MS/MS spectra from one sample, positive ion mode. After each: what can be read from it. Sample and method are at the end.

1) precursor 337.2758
(67.0561,20) C5H7+
(69.0718,13) C5H9+
(79.0553,20) C6H7+
(81.0711,83) C6H9+
(82.0748,5)
(83.0873,15) C6H11+
(91.0548,18) C7H7+
(93.0711,28) C7H9+
(95.0865,100) C7H11+
(96.0899,8)
(97.0656,8) C6H9O+
(97.1019,9) C7H13+
(105.0703,27) C8H9+
(107.0858,26) C8H11+
(109.1021,57) C8H13+
(110.1049,4)
(119.0857,25) C9H11+
(121.1019,20) C9H13+
(123.0818,5) C8H11O+
(123.1168,23) C9H15+
(133.1018,27) C10H13+
(135.1178,16) C10H15+
(137.0954,5) C9H13O+
(137.1347,8) C10H17+
(147.1174,21) C11H15+ (loss of C10H22O3)
(149.1331,10) C11H17+ (loss of C10H20O3)
(151.1491,4) C11H19+ (loss of C10H18O3)
(161.1332,10) C12H17+ (loss of C9H20O3)
(163.1473,5) C12H19+ (loss of C9H18O3)
(175.1506,8) C13H19+ (loss of C8H18O3)
(263.2379,10) C18H31O+ (loss of C3H6O2)
(337.2760,79) precursor
Best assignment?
Tentatively the lipid MG 18:2 (C21H38O4, [M+H-H2O]+). Estimated probability 0.58. Retention 460 s.

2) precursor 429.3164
(116.0172,6) C4H6NOS+
(116.0528,8) C5H10NS+
(144.0113,6) C5H6NO2S+
(162.0209,5) C5H8NO3S+
(268.2997,42) C18H38N+ (loss of C5H7NO3S)
(269.3044,10)
(280.3023,4) C19H38N+ (loss of C4H7NO3S)
(292.3023,6) C20H38N+ (loss of C3H7NO3S)
(309.2595,8) C20H37S+ (loss of C3H8N2O3)
(326.2931,100)
(327.2943,24)
(328.2864,9) C19H38NO3+ (loss of C4H7NS)
(412.2880,8) C23H42NO3S+ (loss of NH3)
(429.3141,28) precursor
Which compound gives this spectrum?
Ion C23H45N2O3S+, likely [M+H]+ of C23H44N2O3S; structure open. Likely class: Carboxylic acids and derivatives. Estimated probability 0.76. Retention 517 s.
Ranked candidates for C23H44N2O3S [M+H]+: CCCCCCCCCCCCCCCCCC1NC(C(=O)NCC(=O)O)CS1 (in silico), p=0.10; CCCCCCCCC=CCCCCCCCCNC(CS)C(=O)NCC(=O)O (in silico), p=0.07; other, p=0.83

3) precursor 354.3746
(102.0920,2) C5H12NO+
(284.2945,45) C18H38NO+ (loss of C5H10)
(285.2994,8)
(312.3220,2)
(354.3740,100) precursor
What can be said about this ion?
Ion C23H48NO+, likely [M+H]+ of C23H47NO; structure open. Likely class: Fatty Acyls. Estimated probability 0.99. Retention 575 s.
Ranked candidates for C23H47NO [M+H]+: amylamine-C18:0, CCCCCCCCCCCCCCCCCC(=O)NCCCCC, p=0.30; N-(3-methylbutyl)octadecanamide, CCCCCCCCCCCCCCCCCC(=O)NCCC(C)C, p=0.14; CCCCCNC(=O)CCCCCCCCCCCCCCC(C)C (in silico), p=0.05; CCCCCCCCCCCCCCCCCC(=O)NCC(C)CC (in silico), p=0.04; other, p=0.47

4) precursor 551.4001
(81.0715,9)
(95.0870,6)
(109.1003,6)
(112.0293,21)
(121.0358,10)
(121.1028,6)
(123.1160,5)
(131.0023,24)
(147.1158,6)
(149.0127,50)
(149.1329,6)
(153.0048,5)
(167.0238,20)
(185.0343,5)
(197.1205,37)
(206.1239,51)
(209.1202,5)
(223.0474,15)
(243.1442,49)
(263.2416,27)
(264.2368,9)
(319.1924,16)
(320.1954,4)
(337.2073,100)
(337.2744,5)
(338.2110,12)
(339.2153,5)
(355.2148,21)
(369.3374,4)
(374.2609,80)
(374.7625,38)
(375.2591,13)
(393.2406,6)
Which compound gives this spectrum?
Low-mass fragments fit 121.1028 C9H13+, 95.0870 C7H11+, 81.0715 C6H9+. No formula scored well. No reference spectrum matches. Retention 455 s.

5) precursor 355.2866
(67.0555,18) C5H7+
(79.0551,14) C6H7+
(81.0707,69) C6H9+
(83.0859,13) C6H11+
(91.0547,19) C7H7+
(93.0707,32) C7H9+
(95.0861,100) C7H11+
(96.0891,10)
(97.0648,10) C6H9O+
(97.1027,16) C7H13+
(105.0702,21) C8H9+
(107.0861,31) C8H11+
(109.1015,82) C8H13+
(110.1048,8)
(111.0810,8) C7H11O+
(119.0859,28) C9H11+
(121.1017,39) C9H13+
(123.1176,51) C9H15+
(133.1013,49) C10H13+
(135.1175,32) C10H15+
(137.1325,32) C10H17+
(147.1175,39) C11H15+
(149.1332,33) C11H17+
(151.1114,7) C10H15O+
(151.1465,13)
(161.1326,45) C12H17+ (loss of C9H22O4)
(163.1492,31) C12H19+ (loss of C9H20O4)
(165.1654,7) C12H21+ (loss of C9H18O4)
(175.1481,37) C13H19+ (loss of C8H20O4)
(189.1643,13) C14H21+ (loss of C7H18O4)
(203.1808,9)
(245.2277,62) C18H29+ (loss of C3H10O4)
(246.2305,8)
(263.2385,93) C18H31O+ (loss of C3H8O3)
(264.2426,14)
(337.2754,32) C21H37O3+ (loss of H2O)
Identity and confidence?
Ion C21H39O4+, likely [M+H]+ of C21H38O4; structure open. Estimated probability 0.95. Retention 454 s.

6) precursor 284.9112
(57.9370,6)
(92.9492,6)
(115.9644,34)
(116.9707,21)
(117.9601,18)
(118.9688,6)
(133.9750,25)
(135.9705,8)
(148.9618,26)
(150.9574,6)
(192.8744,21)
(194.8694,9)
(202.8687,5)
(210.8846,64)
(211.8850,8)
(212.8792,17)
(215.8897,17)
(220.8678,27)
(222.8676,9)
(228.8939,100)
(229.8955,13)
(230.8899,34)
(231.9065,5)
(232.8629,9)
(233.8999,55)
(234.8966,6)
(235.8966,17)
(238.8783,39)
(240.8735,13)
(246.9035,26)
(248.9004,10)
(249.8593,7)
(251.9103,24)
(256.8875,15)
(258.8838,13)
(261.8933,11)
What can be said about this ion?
Likely inorganic or metal-containing ion. Estimated probability 0.80. Retention 636 s.

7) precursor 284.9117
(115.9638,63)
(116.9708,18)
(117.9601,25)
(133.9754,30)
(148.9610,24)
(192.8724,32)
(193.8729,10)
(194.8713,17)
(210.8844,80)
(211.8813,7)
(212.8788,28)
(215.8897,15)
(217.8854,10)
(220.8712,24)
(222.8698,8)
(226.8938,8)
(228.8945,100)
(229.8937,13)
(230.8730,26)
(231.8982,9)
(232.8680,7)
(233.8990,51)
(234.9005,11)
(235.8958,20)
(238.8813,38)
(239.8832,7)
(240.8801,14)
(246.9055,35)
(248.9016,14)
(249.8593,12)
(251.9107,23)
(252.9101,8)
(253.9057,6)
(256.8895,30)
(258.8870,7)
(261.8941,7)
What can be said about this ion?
Likely inorganic or metal-containing ion. Estimated probability 0.80. Retention 616 s.

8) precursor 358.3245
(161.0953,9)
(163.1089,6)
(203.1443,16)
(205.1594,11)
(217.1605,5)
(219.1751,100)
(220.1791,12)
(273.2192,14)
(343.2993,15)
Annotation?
Candidate ion formulas, none certain: C23H40N3+, score 0.36. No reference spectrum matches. Retention 619 s.

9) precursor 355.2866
(67.0559,15) C5H7+
(79.0555,13) C6H7+
(81.0710,62) C6H9+
(83.0872,10) C6H11+
(91.0554,17) C7H7+
(93.0708,20) C7H9+
(95.0866,100) C7H11+
(97.0663,9) C6H9O+
(97.1022,12) C7H13+
(105.0711,19) C8H9+
(107.0863,28) C8H11+
(109.1019,76) C8H13+
(110.1050,7)
(111.0812,8) C7H11O+
(119.0863,30) C9H11+
(121.1019,43) C9H13+
(123.1174,49) C9H15+
(133.1018,43) C10H13+
(135.1172,36) C10H15+
(137.1335,29) C10H17+
(147.1174,43) C11H15+
(149.1325,28) C11H17+
(151.1495,19) C11H19+
(161.1333,35) C12H17+ (loss of C9H22O4)
(163.1482,28) C12H19+ (loss of C9H20O4)
(165.1651,9) C12H21+ (loss of C9H18O4)
(175.1482,28) C13H19+ (loss of C8H20O4)
(177.1649,7) C13H21+ (loss of C8H18O4)
(179.1802,7) C13H23+ (loss of C8H16O4)
(189.1644,14) C14H21+ (loss of C7H18O4)
(203.1810,8)
(245.2276,68) C18H29+ (loss of C3H10O4)
(246.2318,11)
(263.2386,99) C18H31O+ (loss of C3H8O3)
(264.2426,14)
(337.2755,24) C21H37O3+ (loss of H2O)
Identity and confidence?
Ion C21H39O4+, likely [M+H]+ of C21H38O4; structure open. Estimated probability 0.96. Retention 460 s.

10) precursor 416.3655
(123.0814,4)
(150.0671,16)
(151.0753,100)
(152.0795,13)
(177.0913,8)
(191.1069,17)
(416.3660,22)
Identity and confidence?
Candidate ion formulas, none certain: C26H46N3O+, score 0.18. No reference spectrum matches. Retention 622 s.

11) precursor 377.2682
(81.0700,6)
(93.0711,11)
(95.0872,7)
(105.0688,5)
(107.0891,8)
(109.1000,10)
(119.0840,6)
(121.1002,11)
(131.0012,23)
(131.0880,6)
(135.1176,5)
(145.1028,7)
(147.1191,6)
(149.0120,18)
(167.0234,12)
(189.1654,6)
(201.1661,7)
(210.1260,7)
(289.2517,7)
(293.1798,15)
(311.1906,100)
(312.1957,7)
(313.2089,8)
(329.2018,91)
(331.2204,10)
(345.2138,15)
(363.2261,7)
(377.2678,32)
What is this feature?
Low-mass fragments fit 95.0872 C7H11+, 93.0711 C7H9+. No formula scored well. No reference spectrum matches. Retention 473 s.

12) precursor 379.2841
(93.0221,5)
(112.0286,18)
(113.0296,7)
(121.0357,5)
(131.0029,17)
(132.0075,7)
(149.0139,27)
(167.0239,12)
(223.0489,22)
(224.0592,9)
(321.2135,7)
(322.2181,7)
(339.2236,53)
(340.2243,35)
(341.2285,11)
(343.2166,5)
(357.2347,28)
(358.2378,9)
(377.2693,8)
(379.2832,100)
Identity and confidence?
Ion formula C21H40NaO4+; adduct and structure open. This ion alone may not settle the call. Some main peaks are unassigned, so the spectrum may be mixed. Retention 480 s.

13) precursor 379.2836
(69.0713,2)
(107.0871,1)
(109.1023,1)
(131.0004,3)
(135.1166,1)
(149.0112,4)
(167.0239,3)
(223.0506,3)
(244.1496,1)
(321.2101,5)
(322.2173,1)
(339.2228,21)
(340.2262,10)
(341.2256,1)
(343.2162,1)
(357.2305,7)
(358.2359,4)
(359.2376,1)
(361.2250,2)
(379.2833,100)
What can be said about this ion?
Ion formula C21H40NaO4+; adduct and structure open. This ion alone may not settle the call. Retention 486 s.

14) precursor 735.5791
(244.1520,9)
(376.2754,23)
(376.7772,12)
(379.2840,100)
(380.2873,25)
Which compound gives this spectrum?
Tentative composition C42H80NaO8+. A better scan would help confirm this. Estimated probability 0.84. Retention 481 s.

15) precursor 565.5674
(281.2967,11) C18H37N2+
(282.2807,100) C18H36NO+
(283.2818,18)
(299.3083,18) C18H39N2O+
(300.3134,10)
(309.3304,11) C20H41N2+
(310.3110,83) C20H40NO+
(311.3165,21)
(327.3361,21) C20H43N2O+
(328.3489,5)
(565.5670,10) precursor
Annotation?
[M+H]+ of C36H72N2O2; probably N-[2-(hexadecanoylamino)ethyl]octadecanamide, CCCCCCCCCCCCCCCCCC(=O)NCCNC(=O)CCCCCCCCCCCCCCC or a near isomer. Likely class: Fatty Acyls. Estimated probability 0.73. Retention 572 s.
Ranked candidates for C36H72N2O2 [M+H]+: N-[2-(hexadecanoylamino)ethyl]octadecanamide, CCCCCCCCCCCCCCCCCC(=O)NCCNC(=O)CCCCCCCCCCCCCCC, p=0.73; other, p=0.27

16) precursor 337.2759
(67.0558,22) C5H7+
(69.0718,10) C5H9+
(79.0558,23) C6H7+
(81.0711,74) C6H9+
(82.0740,5)
(83.0861,14) C6H11+
(91.0554,22) C7H7+
(93.0708,32) C7H9+
(95.0865,100) C7H11+
(96.0895,7)
(97.0656,8) C6H9O+
(97.1025,10) C7H13+
(105.0706,26) C8H9+
(107.0862,25) C8H11+
(109.1018,50) C8H13+
(110.1054,6)
(119.0862,22) C9H11+
(121.1020,18) C9H13+
(123.1171,23) C9H15+
(133.1016,28) C10H13+
(135.1169,15) C10H15+
(137.1331,9) C10H17+
(147.1173,20) C11H15+ (loss of C10H22O3)
(149.1310,7) C11H17+ (loss of C10H20O3)
(151.1126,5) C10H15O+ (loss of C11H22O2)
(151.1492,4) C11H19+ (loss of C10H18O3)
(161.1330,13) C12H17+ (loss of C9H20O3)
(163.1486,4) C12H19+ (loss of C9H18O3)
(175.1483,8) C13H19+ (loss of C8H18O3)
(263.2379,9) C18H31O+ (loss of C3H6O2)
(337.2756,96) precursor
What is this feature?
Tentatively the lipid MG 18:2 (C21H38O4, [M+H-H2O]+). Estimated probability 0.58. Retention 453 s.

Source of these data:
Organism or sample type: Mus musculus
Acquired on: impact
Method: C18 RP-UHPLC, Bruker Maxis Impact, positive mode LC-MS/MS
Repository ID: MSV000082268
